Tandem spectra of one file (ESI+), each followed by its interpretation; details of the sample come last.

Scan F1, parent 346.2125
>30%	176.107 [C11H14NO+] / 152.107 [C9H14NO+] / 124.076 [C7H10NO+] / 261.161 [C15H21N2O2+ loss of C4H7NO] / 150.091 [C9H12NO+] / 126.092 [C7H12NO+]
10-30%	178.122 [C11H16NO+]
<10%	346.211 [C19H28N3O3+ precursor] / 148.112 [C10H14N+] / 138.091 [C8H12NO+] / 273.033 / 84.045 [C4H6NO+] / 251.119 [C16H15N2O+ loss of C3H13NO2] / 110.060 [C6H8NO+]
Result: Best ion formula, uncertain: C19H28N3O3+. RT 2.5 min.

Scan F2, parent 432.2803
>30%	89.060 [C4H9O2+] / 133.086 [C6H13O3+]
10-30%	177.112 [C8H17O4+]
<10%	87.044 [C4H7O2+] / 415.254 [C18H39O10+ loss of NH3] / 107.070
Result: Likely Nonaethylene glycol, OCCOCCOCCOCCOCCOCCOCCOCCOCCO (C18H38O10, [M+NH4]+). RT 2.6 min.
Ranked candidates for C18H38O10 [M+NH4]+: Nonaethylene glycol, OCCOCCOCCOCCOCCOCCOCCOCCOCCO: 0.87; something else: 0.13

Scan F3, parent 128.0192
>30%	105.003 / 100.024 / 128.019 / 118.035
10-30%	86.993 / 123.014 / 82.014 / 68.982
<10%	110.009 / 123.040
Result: Likely magnesium adduct ion: MgC3H6NO3+. RT 0.2 min.

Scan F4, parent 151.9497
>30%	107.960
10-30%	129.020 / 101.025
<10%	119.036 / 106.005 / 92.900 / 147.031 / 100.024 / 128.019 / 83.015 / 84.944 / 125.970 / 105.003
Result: Likely inorganic or metal-containing ion. RT 0.3 min.

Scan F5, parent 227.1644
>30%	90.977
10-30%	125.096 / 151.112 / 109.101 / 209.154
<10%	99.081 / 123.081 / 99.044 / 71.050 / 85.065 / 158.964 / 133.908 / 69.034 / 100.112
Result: The ion is C13H23O3+. This scan alone may not settle the call. Much of the strong signal is not assigned to this ion. RT 3.0 min.

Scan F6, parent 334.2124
>30%	86.060 [C4H8NO+] / 164.107 [C10H14NO+] / 334.212 [C18H28N3O3+ precursor] / 249.160 [C14H21N2O2+ loss of C4H7NO]
<10%	106.897 / 117.019
Result: C18H28N3O3+; most likely C18H27N3O3 as [M+H]+. No structure assigned. RT 2.5 min.

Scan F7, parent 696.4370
>30%	89.060 [C4H9O2+] / 133.086 [C6H13O3+]
10-30%	87.044 [C4H7O2+] / 177.112 [C8H17O4+]
<10%	131.070 / 175.097 / 73.065
Result: Likely HO-PEG15-OH, OCCOCCOCCOCCOCCOCCOCCOCCOCCOCCOCCOCCOCCOCCOCCO (C30H62O16, [M+NH4]+). Class: Organooxygen compounds. RT 3.2 min.
Ranked candidates for C30H62O16 [M+NH4]+: HO-PEG15-OH, OCCOCCOCCOCCOCCOCCOCCOCCOCCOCCOCCOCCOCCOCCOCCO: 0.89; something else: 0.11

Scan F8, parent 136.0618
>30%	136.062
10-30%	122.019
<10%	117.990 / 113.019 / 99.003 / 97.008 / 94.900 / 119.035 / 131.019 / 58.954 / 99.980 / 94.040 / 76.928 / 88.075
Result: The ion is C5H6N5+. RT 0.3 min.

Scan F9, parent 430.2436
>30%	216.123 [C10H18NO4+]
10-30%	123.117 [C9H15+] / 159.065 [C7H11O4+] / 430.244 [C21H36NO8+ precursor] / 115.039 [C5H7O3+]
<10%	81.070 [C6H9+] / 102.091 [C5H12NO+] / 84.081 [C5H10N+ tetrahydropyridinium (piperidine type)] / 242.139 [C12H20NO4+] / 99.044 [C5H7O2+]
Result: Likely COC(=O)CCC(=O)OCCN1C(C)(C)CC(OC(=O)CCC(=O)OC)CC1(C)C (C21H35NO8, [M+H]+). Class: Carboxylic acids and derivatives. RT 3.2 min.
Ranked candidates for C21H35NO8 [M+H]+: COC(=O)CCC(=O)OCCN1C(C)(C)CC(OC(=O)CCC(=O)OC)CC1(C)C: 0.78; something else: 0.22

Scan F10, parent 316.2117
>30%	86.097 [C5H12N+] / 146.118 [C7H16NO2+] / 316.211 [C16H30NO5+ precursor]
10-30%	113.060 [C6H9O2+]
<10%	55.018 [C3H3O+] / 105.971 / 80.078
Result: C16H30NO5+; most likely C16H29NO5 as [M+H]+. No structure assigned. This scan alone may not settle the call. RT 3.1 min.
Ranked candidates for C16H29NO5 [M+H]+: CC(C)CC(NC(=O)CCCCCCCCC(=O)O)C(=O)O (in silico): 0.08; CCC(C)C(NC(=O)CCCCCCCCC(=O)O)C(=O)O (in silico): 0.04; something else: 0.88

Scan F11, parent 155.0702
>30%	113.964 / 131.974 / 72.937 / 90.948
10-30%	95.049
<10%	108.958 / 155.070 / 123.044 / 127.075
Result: The ion is C8H11O3+. Much of the strong signal is not assigned to this ion. RT 2.8 min.

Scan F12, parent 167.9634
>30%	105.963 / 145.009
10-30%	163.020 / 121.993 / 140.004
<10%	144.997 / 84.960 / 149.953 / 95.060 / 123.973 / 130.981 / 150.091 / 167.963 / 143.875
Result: Likely inorganic or metal-containing ion. This scan alone may not settle the call. RT 0.3 min.

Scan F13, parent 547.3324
>30%	89.060 [C4H9O2+] / 133.086 [C6H13O3+]
10-30%	87.044 [C4H7O2+] / 177.112 [C8H17O4+]
<10%	107.070 / 131.070
Result: Likely dodecaethylene glycol, OCCOCCOCCOCCOCCOCCOCCOCCOCCOCCOCCOCCO (C24H50O13, [M+H]+). RT 3.0 min.
Ranked candidates for C24H50O13 [M+H]+: dodecaethylene glycol, OCCOCCOCCOCCOCCOCCOCCOCCOCCOCCOCCOCCO: 0.84; something else: 0.16

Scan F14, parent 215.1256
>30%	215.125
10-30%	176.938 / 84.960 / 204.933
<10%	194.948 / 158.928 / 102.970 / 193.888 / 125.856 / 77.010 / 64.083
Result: Likely inorganic or metal-containing ion. RT 2.1 min.

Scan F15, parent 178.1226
>30%	178.123 [C11H16NO+ precursor] / 119.049 [C8H7O+ loss of C3H9N] / 118.086
10-30%	58.066 [C3H8N+ dimethyliminium]
<10%	91.055 [C7H7+ loss of C4H9NO] / 172.953 / 102.091 [C5H12NO+ loss of C6H4] / 59.049 [C3H7O+] / 145.916
Result: Likely trimethyl(phenacyl)azanium, C[N+](C)(C)CC(=O)c1ccccc1 (C11H16NO, [M]+). RT 0.3 min.
Ranked candidates for C11H16NO [M]+: trimethyl(phenacyl)azanium, C[N+](C)(C)CC(=O)c1ccccc1: 0.72; something else: 0.28

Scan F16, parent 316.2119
>30%	316.212 [C16H30NO5+ precursor] / 216.123 [C10H18NO4+] / 159.065 [C7H11O4+] / 176.092 [C7H14NO4+]
<10%	115.039 [C5H7O3+] / 84.081 [C5H10N+] / 85.065 [C5H9O+] / 102.091 [C5H12NO+] / 99.044 [C5H7O2+] / 57.070 [C4H9+] / 123.117 [C9H15+] / 184.170 / 80.888 / 145.925
Result: Tentatively COC(=O)CCC(=O)OCCN1C(C)(C)CC(O)CC1(C)C (C16H29NO5, [M+H]+). RT 1.5 min.
Ranked candidates for C16H29NO5 [M+H]+: COC(=O)CCC(=O)OCCN1C(C)(C)CC(O)CC1(C)C: 0.66; C=C(CC(=O)OC)OOCCN1C(C)(C)CC(O)CC1(C)C: 0.06; COC(=O)CCC(=O)OCCN1C(C)(C)CCC(O)C1(C)C: 0.03; something else: 0.25

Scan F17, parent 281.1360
>30%	281.136 [C13H22NaO5+ precursor]
10-30%	139.037 [C5H8NaO3+] / 165.088 [C8H14NaO2+]
<10%	156.839 / 96.081
Result: Best ion formula, uncertain: C13H22NaO5+. This scan alone may not settle the call. RT 2.9 min.

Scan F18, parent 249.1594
>30%	164.107 [C10H14NO+ loss of C4H7NO]
10-30%	86.060 [C4H8NO+] / 98.060 [C5H8NO+]
<10%	79.055 [C6H7+] / 249.160 [C14H21N2O2+ precursor] / 136.112 / 224.927 / 220.015
Result: C14H21N2O2+; most likely C14H20N2O2 as [M+H]+. No structure assigned. RT 2.7 min.

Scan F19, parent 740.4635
>30%	89.060 [C4H9O2+] / 133.086 [C6H13O3+]
10-30%	87.044 [C4H7O2+] / 177.112 [C8H17O4+]
<10%	254.857 / 93.887 / 95.083 / 85.002
Result: Likely HO-PEG16-OH, OCCOCCOCCOCCOCCOCCOCCOCCOCCOCCOCCOCCOCCOCCOCCOCCO (C32H66O17, [M+NH4]+). RT 3.3 min.
Ranked candidates for C32H66O17 [M+NH4]+: HO-PEG16-OH, OCCOCCOCCOCCOCCOCCOCCOCCOCCOCCOCCOCCOCCOCCOCCOCCO: 0.83; something else: 0.17

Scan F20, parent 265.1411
>30%	265.141 [C13H22NaO4+ precursor]
10-30%	73.029 [C3H5O2+] / 89.060 [C4H9O2+]
<10%	150.086 / 207.968 / 58.042 / 59.081
Result: Best ion formula, uncertain: C13H22NaO4+. This scan alone may not settle the call. RT 3.2 min.

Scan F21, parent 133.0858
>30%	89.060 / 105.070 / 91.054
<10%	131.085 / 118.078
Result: The ion is C6H13O3+. RT 3.1 min.

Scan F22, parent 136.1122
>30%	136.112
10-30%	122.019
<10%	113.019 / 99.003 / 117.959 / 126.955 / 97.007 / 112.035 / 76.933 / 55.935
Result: Best ion formula, uncertain: C9H14N+. RT 0.4 min.

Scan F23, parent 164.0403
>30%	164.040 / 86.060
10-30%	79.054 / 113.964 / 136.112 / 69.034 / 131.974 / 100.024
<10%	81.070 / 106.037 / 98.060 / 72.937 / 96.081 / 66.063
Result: Mass differences fit CH2O2 + H2O to 100.024. RT 3.0 min.

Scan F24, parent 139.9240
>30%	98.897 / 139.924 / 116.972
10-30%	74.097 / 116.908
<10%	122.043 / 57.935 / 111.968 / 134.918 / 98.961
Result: Likely inorganic or metal-containing ion. RT 0.3 min.

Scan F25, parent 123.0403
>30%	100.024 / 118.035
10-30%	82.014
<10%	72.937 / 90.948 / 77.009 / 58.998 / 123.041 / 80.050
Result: Likely magnesium adduct ion: MgC4H7N2O+. This scan alone may not settle the call. RT 0.3 min.

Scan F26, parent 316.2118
>30%	216.123 [C10H18NO4+] / 316.212 [C16H30NO5+ precursor]
10-30%	159.065 [C7H11O4+] / 176.092 [C7H14NO4+]
<10%	85.065 [C5H9O+] / 123.116 [C9H15+] / 115.039 [C5H7O3+]
Result: Tentatively COC(=O)CCC(=O)OCCN1C(C)(C)CC(O)CC1(C)C (C16H29NO5, [M+H]+). RT 1.1 min.
Ranked candidates for C16H29NO5 [M+H]+: COC(=O)CCC(=O)OCCN1C(C)(C)CC(O)CC1(C)C: 0.65; C=C(CC(=O)OC)OOCCN1C(C)(C)CC(O)CC1(C)C: 0.06; COC(=O)CCC(=O)OCCN1C(C)(C)CCC(O)C1(C)C: 0.03; something else: 0.26

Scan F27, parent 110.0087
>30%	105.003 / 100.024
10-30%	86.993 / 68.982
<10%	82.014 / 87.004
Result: Likely magnesium adduct ion: MgC3H4NO2+. RT 0.2 min.

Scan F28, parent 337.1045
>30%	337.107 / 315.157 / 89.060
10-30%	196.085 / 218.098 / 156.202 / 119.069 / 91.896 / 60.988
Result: Mass differences fit C2H8NO4P to 196.085. Fragments with one fitting formula: 89.060 C4H9O2+. Commonly read as 89.060 (polyethylene glycol unit), though other structures fit. RT 3.2 min.

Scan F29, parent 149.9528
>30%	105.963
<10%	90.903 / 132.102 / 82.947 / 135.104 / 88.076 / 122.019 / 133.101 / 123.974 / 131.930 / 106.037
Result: Likely inorganic or metal-containing ion. This scan alone may not settle the call. RT 0.3 min.

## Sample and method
MS platform: Q Exactive
Study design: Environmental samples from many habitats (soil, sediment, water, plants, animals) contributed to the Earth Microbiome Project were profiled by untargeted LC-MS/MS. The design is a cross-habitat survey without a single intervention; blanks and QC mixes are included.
Run type: blank
Method: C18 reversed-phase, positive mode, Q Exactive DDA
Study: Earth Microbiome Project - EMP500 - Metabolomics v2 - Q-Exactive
